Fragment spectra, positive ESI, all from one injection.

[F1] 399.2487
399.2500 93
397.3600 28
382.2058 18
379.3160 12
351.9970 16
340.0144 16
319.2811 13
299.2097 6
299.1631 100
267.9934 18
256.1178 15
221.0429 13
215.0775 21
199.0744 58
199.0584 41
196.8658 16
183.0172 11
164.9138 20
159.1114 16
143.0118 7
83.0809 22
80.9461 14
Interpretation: Likely formula C18H39O7P ([M+H]+, ion C18H40O7P+). tR 6.2 min.

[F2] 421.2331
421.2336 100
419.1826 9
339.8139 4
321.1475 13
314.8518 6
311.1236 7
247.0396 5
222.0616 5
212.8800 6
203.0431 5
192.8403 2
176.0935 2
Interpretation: Best ion formula, uncertain: C18H39NaO7P+. tR 6.2 min.

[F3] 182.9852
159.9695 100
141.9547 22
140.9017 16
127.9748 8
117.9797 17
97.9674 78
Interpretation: Likely iron adduct ion: FeC5H7N2O2+. Estimated probability 0.70. tR 6.2 min.

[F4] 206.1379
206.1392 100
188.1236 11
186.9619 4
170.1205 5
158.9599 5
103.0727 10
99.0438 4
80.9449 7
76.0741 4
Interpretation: Best ion formula, uncertain: C9H20NO4+. tR 6.3 min.

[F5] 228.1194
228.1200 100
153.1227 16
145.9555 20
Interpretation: Best ion formula, uncertain: C9H19NNaO4+. This ion alone may not settle the call. tR 6.3 min.

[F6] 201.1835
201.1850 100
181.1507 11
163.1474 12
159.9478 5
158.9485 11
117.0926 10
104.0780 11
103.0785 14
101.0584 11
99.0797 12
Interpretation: Best ion formula, uncertain: C12H25O2+. tR 6.3 min.

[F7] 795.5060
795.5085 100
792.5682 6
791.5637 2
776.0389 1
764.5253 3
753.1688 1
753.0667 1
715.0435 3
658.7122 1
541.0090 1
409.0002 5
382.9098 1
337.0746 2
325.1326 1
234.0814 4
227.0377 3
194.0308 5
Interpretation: The ion is C38H76NaO15+. This ion alone may not settle the call. tR 6.3 min.

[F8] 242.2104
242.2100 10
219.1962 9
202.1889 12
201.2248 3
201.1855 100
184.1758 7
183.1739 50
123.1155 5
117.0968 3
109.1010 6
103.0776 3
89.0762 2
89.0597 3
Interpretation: Best ion formula, uncertain: C14H28NO2+. Estimated probability 0.87. tR 6.3 min.
Assigned peaks: m/z 109.1010 C8H13+; m/z 123.1155 C9H15+; m/z 183.1739 C12H23O+ loss of C2H5NO; m/z 201.1855 C12H25O2+ loss of C2H3N; m/z 242.2100 precursor

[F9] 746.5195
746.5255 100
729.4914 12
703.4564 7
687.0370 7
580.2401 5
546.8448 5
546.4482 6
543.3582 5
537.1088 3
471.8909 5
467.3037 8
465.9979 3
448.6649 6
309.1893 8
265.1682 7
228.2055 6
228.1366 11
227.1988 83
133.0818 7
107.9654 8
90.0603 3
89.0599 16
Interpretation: Tentatively CCCCCCCCCCCC(=O)OCCOCCOCCOCCOCCOCCOCCOCCOCCOCCOCCOCCO or a related isomer (C36H72O14, [M+NH4]+). Class: Fatty Acyls. This scan alone may not settle the call. Estimated probability 0.59. tR 6.3 min.
Assigned peaks: m/z 89.0599 C4H9O2+; m/z 227.1988 C14H27O2+; m/z 228.1366 C15H18NO+; m/z 309.1893 C14H29O7+; m/z 729.4914 C36H73O14+ loss of NH3; m/z 746.5255 precursor
Possible structures for C36H72O14 [M+NH4]+ (probability): CCCCCCCCCCCC(=O)OCCOCCOCCOCCOCCOCCOCCOCCOCCOCCOCCOCCO (0.59); other (0.41)

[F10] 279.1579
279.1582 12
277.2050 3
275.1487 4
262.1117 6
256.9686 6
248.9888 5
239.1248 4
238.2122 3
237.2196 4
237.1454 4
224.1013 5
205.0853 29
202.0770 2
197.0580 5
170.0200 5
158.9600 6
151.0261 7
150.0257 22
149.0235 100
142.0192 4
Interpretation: Likely formula C16H22O4 ([M+H]+, ion C16H23O4+). Class: Benzene and substituted derivatives. This scan alone may not settle the call. Estimated probability 0.93. tR 6.3 min.
Assigned peaks: m/z 149.0235 C8H5O3+; m/z 205.0853 C12H13O3+ loss of C4H10O; m/z 239.1248 C13H19O4+ loss of C3H4; m/z 279.1582 precursor

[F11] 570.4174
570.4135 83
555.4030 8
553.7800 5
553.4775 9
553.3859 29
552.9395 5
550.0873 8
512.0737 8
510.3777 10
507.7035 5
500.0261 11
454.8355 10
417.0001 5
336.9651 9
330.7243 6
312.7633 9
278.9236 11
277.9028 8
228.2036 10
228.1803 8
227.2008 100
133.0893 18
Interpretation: Tentatively CCCCCCCCCCCC(=O)OCCOCCOCCOCCOCCOCCOCCOCCO or a related isomer (C28H56O10, [M+NH4]+). This scan alone may not settle the call. Estimated probability 0.61. tR 6.4 min.
Assigned peaks: m/z 227.2008 C14H27O2+
Possible structures for C28H56O10 [M+NH4]+ (probability): CCCCCCCCCCCC(=O)OCCOCCOCCOCCOCCOCCOCCOCCO (0.61); other (0.39)

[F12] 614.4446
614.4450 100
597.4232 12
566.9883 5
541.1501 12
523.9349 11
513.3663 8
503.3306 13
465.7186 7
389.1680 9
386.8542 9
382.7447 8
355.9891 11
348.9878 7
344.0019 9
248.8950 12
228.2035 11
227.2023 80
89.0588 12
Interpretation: Tentatively CCCCCCCCCCCC(=O)OCCOCCOCCOCCOCCOCCOCCOCCOCCO or a related isomer (C30H60O11, [M+NH4]+). Estimated probability 0.66. tR 6.4 min.
Assigned peaks: m/z 89.0588 C4H9O2+; m/z 227.2023 C14H27O2+; m/z 513.3663 C25H53O10+; m/z 597.4232 C30H61O11+ loss of NH3; m/z 614.4450 precursor
Possible structures for C30H60O11 [M+NH4]+ (probability): CCCCCCCCCCCC(=O)OCCOCCOCCOCCOCCOCCOCCOCCOCCO (0.66); other (0.34)

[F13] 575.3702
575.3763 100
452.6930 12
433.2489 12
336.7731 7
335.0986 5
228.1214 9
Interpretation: Best ion formula, uncertain: C28H56NaO10+. This ion alone may not settle the call. tR 6.4 min.

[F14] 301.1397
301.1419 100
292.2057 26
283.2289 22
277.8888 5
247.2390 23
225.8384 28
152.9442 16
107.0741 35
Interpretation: Best ion formula, uncertain: C16H22NaO4+. This ion alone may not settle the call. Some main peaks are unassigned, so the spectrum may be mixed. tR 6.4 min.

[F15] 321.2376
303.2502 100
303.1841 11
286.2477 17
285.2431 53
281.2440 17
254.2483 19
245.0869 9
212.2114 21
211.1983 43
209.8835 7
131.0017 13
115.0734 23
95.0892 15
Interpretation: Best ion formula, uncertain: C18H34NaO3+. This ion alone may not settle the call. Some main peaks are unassigned, so the spectrum may be mixed. tR 6.5 min.

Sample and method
Mass spectrometer: maXis
Preparation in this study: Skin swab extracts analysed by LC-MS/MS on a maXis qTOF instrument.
Material: Jergens body product (lotion)
Run type: standard
Dataset: skin swabs
Keywords: skin swabs, lesions
